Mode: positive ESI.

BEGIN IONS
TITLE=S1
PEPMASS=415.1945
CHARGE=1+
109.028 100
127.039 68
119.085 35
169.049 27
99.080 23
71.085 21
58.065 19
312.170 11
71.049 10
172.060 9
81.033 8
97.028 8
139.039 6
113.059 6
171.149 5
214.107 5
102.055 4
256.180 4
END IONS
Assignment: Small ions: 169.049 C8H9O4+, 139.039 C7H7O3+, 127.039 C6H7O3+, 119.085 C9H11+, 113.059 C6H9O2+, 109.028 C6H5O2+, 99.080 C6H11O+, 97.028 C5H5O2+, 81.033 C5H5O+, 71.085 C5H11+, 71.049 C4H7O+, 58.065 C3H8N+. It comes off at 491 s.

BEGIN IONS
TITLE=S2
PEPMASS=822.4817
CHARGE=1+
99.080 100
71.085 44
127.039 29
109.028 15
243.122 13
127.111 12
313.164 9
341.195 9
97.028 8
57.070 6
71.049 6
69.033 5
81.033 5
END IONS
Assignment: Small ions: 127.111 C8H15O+, 127.039 C6H7O3+, 109.028 C6H5O2+, 99.080 C6H11O+, 97.028 C5H5O2+, 71.085 C5H11+, 71.049 C4H7O+, 69.033 C4H5O+, 57.070 C4H9+. It comes off at 491 s.

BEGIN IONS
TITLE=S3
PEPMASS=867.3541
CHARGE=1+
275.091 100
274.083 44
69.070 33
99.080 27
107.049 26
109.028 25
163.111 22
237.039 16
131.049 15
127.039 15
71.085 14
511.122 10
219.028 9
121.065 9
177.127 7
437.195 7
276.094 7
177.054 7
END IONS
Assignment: Small ions: 163.111 C11H15O+, 127.039 C6H7O3+, 121.065 C8H9O+, 109.028 C6H5O2+, 107.049 C7H7O+, 99.080 C6H11O+, 71.085 C5H11+, 69.070 C5H9+. It comes off at 491 s.

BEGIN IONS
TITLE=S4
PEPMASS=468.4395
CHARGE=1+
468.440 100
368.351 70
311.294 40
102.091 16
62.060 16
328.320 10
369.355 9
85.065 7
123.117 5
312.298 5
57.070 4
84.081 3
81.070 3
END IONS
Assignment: Likely CCCCCCCCCCCCCCCCCC(=O)OCCN1C(C)(C)CC(O)CC1(C)C or a close isomer (C29H57NO3, [M+H]+). Class: Fatty Acyls. Estimated probability 0.71. It comes off at 491 s.
Structure candidates for C29H57NO3 [M+H]+, most likely first: CCCCCCCCCCCCCCCCCC(=O)OCCN1C(C)(C)CC(O)CC1(C)C 0.71; not listed 0.29
Annotated peaks: 468.440: precursor; 368.351: C23H46NO2+ (loss of C6H12O); 328.320: C20H42NO2+ (loss of C9H16O); 311.294: C20H39O2+ (loss of C9H19NO); 123.117: C9H15+; 102.091: C5H12NO+; 85.065: C5H9O+; 84.081: C5H10N+; 81.070: C6H9+; 62.060: C2H8NO+; 57.070: C4H9+

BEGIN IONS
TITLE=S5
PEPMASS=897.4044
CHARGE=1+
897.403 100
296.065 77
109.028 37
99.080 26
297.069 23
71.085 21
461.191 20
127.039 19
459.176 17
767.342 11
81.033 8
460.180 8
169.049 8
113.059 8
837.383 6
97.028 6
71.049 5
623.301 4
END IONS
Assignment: Small ions: 127.039 C6H7O3+, 113.059 C6H9O2+, 109.028 C6H5O2+, 99.080 C6H11O+, 97.028 C5H5O2+, 81.033 C5H5O+, 71.085 C5H11+, 71.049 C4H7O+. It comes off at 492 s.

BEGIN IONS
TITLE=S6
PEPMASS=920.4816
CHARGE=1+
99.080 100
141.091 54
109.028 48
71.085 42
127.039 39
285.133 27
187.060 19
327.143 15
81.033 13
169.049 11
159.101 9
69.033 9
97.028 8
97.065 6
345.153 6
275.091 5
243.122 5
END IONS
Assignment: Ion C44H74NO19+, likely [M+NH4]+ of C44H70O19; structure open. Class: Saccharolipids. A better scan would help confirm this. Estimated probability 0.83. It comes off at 492 s.
Annotated peaks: 345.153: C16H25O8+; 327.143: C16H23O7+; 285.133: C14H21O6+; 275.091: C15H15O5+; 243.122: C12H19O5+; 187.060: C8H11O5+; 169.049: C8H9O4+; 159.101: C8H15O3+; 141.091: C8H13O2+; 127.039: C6H7O3+; 109.028: C6H5O2+; 99.080: C6H11O+; 97.065: C6H9O+; 97.028: C5H5O2+; 81.033: C5H5O+; 71.085: C5H11+; 69.033: C4H5O+

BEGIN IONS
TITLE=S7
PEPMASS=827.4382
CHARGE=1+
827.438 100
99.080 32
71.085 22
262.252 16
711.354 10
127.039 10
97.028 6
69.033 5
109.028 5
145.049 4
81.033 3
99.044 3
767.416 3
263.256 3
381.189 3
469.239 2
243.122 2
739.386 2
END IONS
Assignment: Small ions: 145.049 C6H9O4+, 127.039 C6H7O3+, 109.028 C6H5O2+, 99.080 C6H11O+, 99.044 C5H7O2+, 97.028 C5H5O2+, 81.033 C5H5O+, 71.085 C5H11+, 69.033 C4H5O+. It comes off at 492 s.

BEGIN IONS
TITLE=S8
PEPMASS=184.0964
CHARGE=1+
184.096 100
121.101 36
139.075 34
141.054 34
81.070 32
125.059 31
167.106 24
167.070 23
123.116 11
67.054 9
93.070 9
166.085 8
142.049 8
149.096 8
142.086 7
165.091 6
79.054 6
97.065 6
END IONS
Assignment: Composition C9H14NO3+; not identified further. Estimated probability 1.00. It comes off at 492 s.
Annotated peaks: 184.096: precursor; 167.070: C9H11O3+ (loss of NH3); 166.085: C9H12NO2+ (loss of H2O); 142.086: C7H12NO2+ (loss of C2H2O); 142.049: C6H8NO3+ (loss of C3H6); 141.054: C7H9O3+ (loss of C2H5N); 139.075: C8H11O2+ (loss of CH3NO); 125.059: C7H9O2+ (loss of C2H5NO); 97.065: C6H9O+ (loss of C3H5NO2); 93.070: C7H9+ (loss of C2H5NO3); 81.070: C6H9+ (loss of C3H5NO3); 79.054: C6H7+ (loss of C3H7NO3); 67.054: C5H7+ (loss of C4H7NO3)

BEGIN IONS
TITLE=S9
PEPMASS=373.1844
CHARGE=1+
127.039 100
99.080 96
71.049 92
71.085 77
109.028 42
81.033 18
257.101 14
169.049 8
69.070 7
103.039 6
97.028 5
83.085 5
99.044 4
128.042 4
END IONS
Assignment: Ion formula probably C18H29O8+. Estimated probability 0.59. It comes off at 493 s.
Annotated peaks: 257.101: C12H17O6+ (loss of C6H12O2); 169.049: C8H9O4+; 127.039: C6H7O3+; 109.028: C6H5O2+; 103.039: C4H7O3+; 99.080: C6H11O+; 99.044: C5H7O2+; 97.028: C5H5O2+; 83.085: C6H11+; 81.033: C5H5O+; 71.085: C5H11+; 71.049: C4H7O+; 69.070: C5H9+

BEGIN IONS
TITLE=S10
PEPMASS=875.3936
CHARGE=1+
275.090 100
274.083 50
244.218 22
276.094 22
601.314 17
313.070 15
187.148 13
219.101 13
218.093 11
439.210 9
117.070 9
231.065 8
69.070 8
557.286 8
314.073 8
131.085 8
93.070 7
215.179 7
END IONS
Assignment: Small ions: 131.085 C10H11+, 117.070 C9H9+, 93.070 C7H9+, 69.070 C5H9+. It comes off at 493 s.

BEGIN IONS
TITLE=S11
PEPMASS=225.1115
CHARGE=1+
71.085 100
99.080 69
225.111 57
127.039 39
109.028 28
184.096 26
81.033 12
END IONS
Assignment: Ion C12H17O4+, likely [M+H]+ of C12H16O4; structure open. Estimated probability 0.90. It comes off at 493 s.
Annotated peaks: 225.111: precursor; 127.039: C6H7O3+ (loss of C6H10O); 109.028: C6H5O2+ (loss of C6H12O2); 99.080: C6H11O+ (loss of C6H6O3); 81.033: C5H5O+ (loss of C7H12O3); 71.085: C5H11+ (loss of C7H6O4)

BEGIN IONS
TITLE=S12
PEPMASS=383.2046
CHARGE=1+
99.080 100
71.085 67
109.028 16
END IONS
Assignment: Formula candidates: C20H31O7+ (74% of fragment height). Small ions: 109.028 C6H5O2+, 99.080 C6H11O+, 71.085 C5H11+. It comes off at 494 s.

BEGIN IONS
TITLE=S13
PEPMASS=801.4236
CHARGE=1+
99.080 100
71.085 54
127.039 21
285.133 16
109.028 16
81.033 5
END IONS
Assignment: Ion formula probably C40H65O16+. Estimated probability 0.51. It comes off at 494 s.
Annotated peaks: 285.133: C14H21O6+; 127.039: C6H7O3+; 109.028: C6H5O2+; 99.080: C6H11O+; 81.033: C5H5O+; 71.085: C5H11+

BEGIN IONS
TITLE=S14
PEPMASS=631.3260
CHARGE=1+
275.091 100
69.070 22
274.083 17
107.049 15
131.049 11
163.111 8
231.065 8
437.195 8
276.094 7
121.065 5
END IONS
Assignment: Formula candidates: C38H47O8+ (92% of fragment height). Small ions: 163.111 C11H15O+, 107.049 C7H7O+, 69.070 C5H9+. It comes off at 494 s.

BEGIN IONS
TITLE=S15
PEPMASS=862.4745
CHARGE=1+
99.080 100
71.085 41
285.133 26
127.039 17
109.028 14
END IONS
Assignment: Ion formula probably C42H72NO17+. Estimated probability 0.51. It comes off at 494 s.
Annotated peaks: 285.133: C14H21O6+; 127.039: C6H7O3+; 109.028: C6H5O2+; 99.080: C6H11O+; 71.085: C5H11+

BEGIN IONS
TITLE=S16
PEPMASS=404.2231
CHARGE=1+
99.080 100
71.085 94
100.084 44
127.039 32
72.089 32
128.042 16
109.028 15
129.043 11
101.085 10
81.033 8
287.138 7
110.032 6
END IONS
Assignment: Small ions: 127.039 C6H7O3+, 109.028 C6H5O2+, 99.080 C6H11O+, 81.033 C5H5O+, 71.085 C5H11+. It comes off at 495 s.

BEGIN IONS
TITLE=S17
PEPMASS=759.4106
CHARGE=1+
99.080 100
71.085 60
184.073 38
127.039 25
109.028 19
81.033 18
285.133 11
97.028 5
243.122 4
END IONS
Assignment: Formula candidates: C45H59O10+ (89% of fragment height). Small ions: 127.039 C6H7O3+, 109.028 C6H5O2+, 99.080 C6H11O+, 97.028 C5H5O2+, 81.033 C5H5O+, 71.085 C5H11+. It comes off at 495 s.

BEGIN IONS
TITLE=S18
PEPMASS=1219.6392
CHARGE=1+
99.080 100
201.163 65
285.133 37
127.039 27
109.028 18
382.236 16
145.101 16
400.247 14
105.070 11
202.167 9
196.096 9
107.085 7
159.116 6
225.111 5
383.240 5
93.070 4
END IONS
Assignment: Small ions: 159.116 C12H15+, 145.101 C11H13+, 127.039 C6H7O3+, 109.028 C6H5O2+, 107.085 C8H11+, 105.070 C8H9+, 99.080 C6H11O+. It comes off at 496 s.

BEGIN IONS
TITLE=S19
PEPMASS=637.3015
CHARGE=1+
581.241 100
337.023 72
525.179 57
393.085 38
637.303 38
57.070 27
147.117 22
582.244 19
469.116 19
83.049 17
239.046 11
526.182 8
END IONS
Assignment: Ion formula probably C33H51O8P2+. Estimated probability 0.58. It comes off at 496 s.
Structure candidates for C33H50O8P2 [M+H]+, most likely first: CC(C)(C)c1ccc(OP2(=O)OCC3(CO2)COP(=O)(Oc2ccc(C(C)(C)C)cc2C(C)(C)C)OC3)c(C(C)(C)C)c1 0.47; not listed 0.53
Annotated peaks: 637.303: precursor; 581.241: C29H43O8P2+ (loss of C4H8); 525.179: C25H35O8P2+ (loss of C8H16); 469.116: C21H27O8P2+ (loss of C12H24); 393.085: C15H23O8P2+; 337.023: C11H15O8P2+; 239.046: C11H12O4P+; 147.117: C11H15+; 83.049: C5H7O+; 57.070: C4H9+

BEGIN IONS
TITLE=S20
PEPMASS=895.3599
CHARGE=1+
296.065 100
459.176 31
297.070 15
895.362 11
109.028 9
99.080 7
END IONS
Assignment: Small ions: 109.028 C6H5O2+, 99.080 C6H11O+. It comes off at 498 s.

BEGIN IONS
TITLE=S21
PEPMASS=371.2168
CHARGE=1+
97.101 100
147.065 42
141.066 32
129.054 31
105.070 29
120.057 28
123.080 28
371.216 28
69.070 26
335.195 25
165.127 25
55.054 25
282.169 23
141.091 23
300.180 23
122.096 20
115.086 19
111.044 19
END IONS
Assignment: Formula candidates: C18H31N2O6+ (100% of fragment height). Top candidate: [M+H]+ of C18H30N2O6. Under C18H31N2O6+: assigned ions: 335.195 C18H27N2O4+, 300.180 C15H26NO5+, 282.169 C15H24NO4+, 165.127 C11H17O+, 147.065 C6H11O4+, 141.091 C8H13O2+, 141.066 C6H9N2O2+, 129.054 C6H9O3+, 123.080 C8H11O+, 122.096 C8H12N+, 115.086 C5H11N2O+, 111.044 C6H7O2+, 105.070 C8H9+, 97.101 C7H13+, 69.070 C5H9+, 55.054 C4H7+. Precursor loses 2 H2O to 335.195. It comes off at 500 s.

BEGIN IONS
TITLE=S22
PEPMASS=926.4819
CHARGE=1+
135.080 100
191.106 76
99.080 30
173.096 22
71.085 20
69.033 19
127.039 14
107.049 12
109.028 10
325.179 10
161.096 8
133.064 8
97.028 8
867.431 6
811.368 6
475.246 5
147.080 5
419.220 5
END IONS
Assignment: [M+NH4]+ of C57H64O10; best candidate, uncertain: CC(C)(c1ccc(OCC(O)COc2ccc(C(C)(C)c3ccc(OCC4CO4)cc3)cc2)cc1)c1ccc(OCC(O)COc2ccc(C(C)(C)c3ccc(OCC4CO4)cc3)cc2)cc1. Class: Benzene and substituted derivatives. Estimated probability 0.62. It comes off at 501 s.
Structure candidates for C57H64O10 [M+NH4]+, most likely first: CC(C)(c1ccc(OCC(O)COc2ccc(C(C)(C)c3ccc(OCC4CO4)cc3)cc2)cc1)c1ccc(OCC(O)COc2ccc(C(C)(C)c3ccc(OCC4CO4)cc3)cc2)cc1 0.62; not listed 0.38
Annotated peaks: 475.246: C30H35O5+; 419.220: C27H31O4+; 325.179: C21H25O3+; 191.106: C12H15O2+; 173.096: C12H13O+; 161.096: C11H13O+; 147.080: C10H11O+; 135.080: C9H11O+; 133.064: C9H9O+; 127.039: C6H7O3+; 109.028: C6H5O2+; 107.049: C7H7O+; 99.080: C6H11O+; 97.028: C5H5O2+; 71.085: C5H11+; 69.033: C4H5O+

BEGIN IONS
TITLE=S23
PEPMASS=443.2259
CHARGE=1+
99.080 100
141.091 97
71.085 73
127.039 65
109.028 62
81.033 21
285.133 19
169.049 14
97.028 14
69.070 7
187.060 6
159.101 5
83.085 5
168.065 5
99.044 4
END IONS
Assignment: Ion formula probably C22H35O9+. Estimated probability 0.81. It comes off at 501 s.
Annotated peaks: 285.133: C14H21O6+ (loss of C8H14O3); 187.060: C8H11O5+; 169.049: C8H9O4+; 159.101: C8H15O3+; 141.091: C8H13O2+; 127.039: C6H7O3+; 109.028: C6H5O2+; 99.080: C6H11O+; 99.044: C5H7O2+; 97.028: C5H5O2+; 83.085: C6H11+; 81.033: C5H5O+; 71.085: C5H11+; 69.070: C5H9+

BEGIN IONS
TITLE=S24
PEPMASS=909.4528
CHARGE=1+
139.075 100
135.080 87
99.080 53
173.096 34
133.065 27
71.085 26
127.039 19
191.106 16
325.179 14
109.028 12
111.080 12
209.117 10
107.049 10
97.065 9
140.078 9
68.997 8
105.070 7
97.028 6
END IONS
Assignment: Ion C57H65O10+, likely [M+H]+ of C57H64O10; structure open. A better scan would help confirm this. Estimated probability 0.78. It comes off at 502 s.
Structure candidates for C57H64O10 [M+H]+, most likely first: CC(C)(c1ccc(OCC(O)COc2ccc(C(C)(C)c3ccc(OCC4CO4)cc3)cc2)cc1)c1ccc(OCC(O)COc2ccc(C(C)(C)c3ccc(OCC4CO4)cc3)cc2)cc1 0.39; not listed 0.61
Annotated peaks: 325.179: C21H25O3+; 209.117: C12H17O3+; 191.106: C12H15O2+; 173.096: C12H13O+; 139.075: C8H11O2+; 135.080: C9H11O+; 133.065: C9H9O+; 127.039: C6H7O3+; 111.080: C7H11O+; 109.028: C6H5O2+; 107.049: C7H7O+; 105.070: C8H9+; 99.080: C6H11O+; 97.065: C6H9O+; 97.028: C5H5O2+; 71.085: C5H11+; 68.997: C3HO2+

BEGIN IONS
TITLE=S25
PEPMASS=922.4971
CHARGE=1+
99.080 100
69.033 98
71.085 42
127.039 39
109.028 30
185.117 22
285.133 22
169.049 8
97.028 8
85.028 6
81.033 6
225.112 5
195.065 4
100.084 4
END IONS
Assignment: Ion formula probably C44H76NO19+. Estimated probability 0.56. It comes off at 502 s.
Annotated peaks: 285.133: C14H21O6+; 225.112: C12H17O4+; 195.065: C10H11O4+; 185.117: C10H17O3+; 169.049: C8H9O4+; 127.039: C6H7O3+; 109.028: C6H5O2+; 99.080: C6H11O+; 97.028: C5H5O2+; 85.028: C4H5O2+; 81.033: C5H5O+; 71.085: C5H11+; 69.033: C4H5O+

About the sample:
Organism or sample type: Alternaria
Mass spectrometer: Q Exactive
Preparation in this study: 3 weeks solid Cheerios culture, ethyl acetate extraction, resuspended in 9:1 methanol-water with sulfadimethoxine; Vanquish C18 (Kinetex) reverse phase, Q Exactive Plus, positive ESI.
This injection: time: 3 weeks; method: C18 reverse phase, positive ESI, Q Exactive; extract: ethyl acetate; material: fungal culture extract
Dataset: Chemical and Genetic Fungal Diversity
Keywords: LCMS, ALTERNARIA
